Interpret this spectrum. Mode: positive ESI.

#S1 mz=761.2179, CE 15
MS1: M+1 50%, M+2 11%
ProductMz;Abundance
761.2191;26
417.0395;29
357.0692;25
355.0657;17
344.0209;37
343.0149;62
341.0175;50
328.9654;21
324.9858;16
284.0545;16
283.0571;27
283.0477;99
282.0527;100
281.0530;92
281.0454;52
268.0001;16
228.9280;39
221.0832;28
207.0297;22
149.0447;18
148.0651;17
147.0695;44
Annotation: Likely siloxane background ion. This scan alone may not settle the call. It comes off at 0.4 min.

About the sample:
MS platform: Waters SYNAPT G2-S
